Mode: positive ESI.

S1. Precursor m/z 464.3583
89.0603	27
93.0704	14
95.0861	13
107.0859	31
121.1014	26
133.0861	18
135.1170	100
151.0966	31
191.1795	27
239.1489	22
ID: C24H50NO7+; most likely C24H46O7 as [M+NH4]+. No structure assigned. A better scan would help confirm this. Estimated probability 0.80. Elutes at 9.7 min.
Peak assignments: 239.1489 C10H23O6+; 191.1795 C14H23+; 151.0966 C6H15O4+; 135.1170 C10H15+; 121.1014 C9H13+; 107.0859 C8H11+; 95.0861 C7H11+; 93.0704 C7H9+

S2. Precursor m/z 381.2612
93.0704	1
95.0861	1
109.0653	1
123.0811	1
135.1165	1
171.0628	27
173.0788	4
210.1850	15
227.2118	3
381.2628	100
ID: C20H38NaO5+; most likely C20H38O5 as [M+Na]+. No structure assigned. Another ion of the same compound would help confirm this. Estimated probability 0.83. Elutes at 9.7 min.
Peak assignments: 381.2628 C20H38NaO5+ (precursor); 173.0788 C6H14NaO4+; 171.0628 C6H12NaO4+; 135.1165 C10H15+; 123.0811 C8H11O+; 109.0653 C7H9O+; 95.0861 C7H11+; 93.0704 C7H9+

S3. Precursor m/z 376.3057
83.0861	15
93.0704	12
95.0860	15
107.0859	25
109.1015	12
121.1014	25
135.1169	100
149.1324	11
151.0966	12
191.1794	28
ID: C20H42NO5+; most likely C20H38O5 as [M+NH4]+. No structure assigned. Estimated probability 0.89. Elutes at 9.7 min.
Peak assignments: 191.1794 C14H23+; 151.0966 C6H15O4+; 149.1324 C11H17+; 135.1169 C10H15+; 121.1014 C9H13+; 109.1015 C8H13+; 107.0859 C8H11+; 95.0860 C7H11+; 93.0704 C7H9+; 83.0861 C6H11+

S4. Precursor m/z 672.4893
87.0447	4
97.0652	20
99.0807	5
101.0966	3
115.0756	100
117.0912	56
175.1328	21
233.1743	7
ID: C33H70NO12+; most likely C33H66O12 as [M+NH4]+. No structure assigned. Estimated probability 0.85. Elutes at 9.7 min.
Structure candidates for C33H66O12 [M+NH4]+, most likely first: CC(O)COC(C)COC(C)COC(C)COC(C)COC(C)COC(C)COC(C)COC(C)COC(C)COCC1CO1 (in silico), p=13%; something else, p=87%
Peak assignments: 233.1743 C12H25O4+; 175.1328 C9H19O3+; 117.0912 C6H13O2+; 115.0756 C6H11O2+; 99.0807 C6H11O+; 97.0652 C6H9O+

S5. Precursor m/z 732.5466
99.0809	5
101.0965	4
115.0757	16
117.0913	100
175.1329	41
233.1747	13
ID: Likely PPG (12), CC(O)COC(C)COC(C)COC(C)COC(C)COC(C)COC(C)COC(C)COC(C)COC(C)COC(C)COC(C)CO (C36H74O13, [M+NH4]+). Likely class: Organooxygen compounds. Estimated probability 0.89. Elutes at 9.8 min.
Structure candidates for C36H74O13 [M+NH4]+, most likely first: PPG (12), CC(O)COC(C)COC(C)COC(C)COC(C)COC(C)COC(C)COC(C)COC(C)COC(C)COC(C)COC(C)CO, p=89%; something else, p=11%
Peak assignments: 233.1747 C12H25O4+; 175.1329 C9H19O3+; 117.0913 C6H13O2+; 115.0757 C6H11O2+; 99.0809 C6H11O+

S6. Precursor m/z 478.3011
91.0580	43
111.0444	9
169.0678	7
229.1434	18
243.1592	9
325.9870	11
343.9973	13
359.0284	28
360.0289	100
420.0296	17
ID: The ion is C23H44NO9+. A better scan would help confirm this. Some main peaks are unassigned, so the spectrum may be mixed. Elutes at 9.8 min.

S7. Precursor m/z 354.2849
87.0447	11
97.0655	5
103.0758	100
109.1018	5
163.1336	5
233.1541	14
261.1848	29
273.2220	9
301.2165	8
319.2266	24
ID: C17H40NO6+; most likely C17H36O6 as [M+NH4]+. No structure assigned. A better scan would help confirm this. Estimated probability 0.83. Elutes at 9.9 min.
Structure candidates for C17H36O6 [M+NH4]+, most likely first: CCCCOCCOCCOCOCCOCCOCCCC, p=39%; CC(C)COCCOCCOCOCCOCCOCC(C)C, p=10%; something else, p=51%
Peak assignments: 163.1336 C8H19O3+; 109.1018 C8H13+; 103.0758 C5H11O2+; 97.0655 C6H9O+; 87.0447 C4H7O2+

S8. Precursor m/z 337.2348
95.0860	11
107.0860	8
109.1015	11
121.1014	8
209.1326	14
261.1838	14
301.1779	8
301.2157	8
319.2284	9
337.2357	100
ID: The ion is C18H34NaO4+. Another ion of the same compound would help confirm this. Estimated probability 0.95. Elutes at 9.9 min.
Peak assignments: 337.2357 C18H34NaO4+ (precursor); 261.1838 C15H26NaO2+ (loss of C3H8O2); 121.1014 C9H13+; 109.1015 C8H13+; 107.0860 C8H11+; 95.0860 C7H11+

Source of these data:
Mass spectrometer: Q Exactive
Study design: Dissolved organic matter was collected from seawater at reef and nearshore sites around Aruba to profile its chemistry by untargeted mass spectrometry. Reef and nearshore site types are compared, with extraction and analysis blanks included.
Sample metadata: method: C18 reverse phase, Q Exactive; run type: blank
Dataset: DOM samples from Aruba 2019
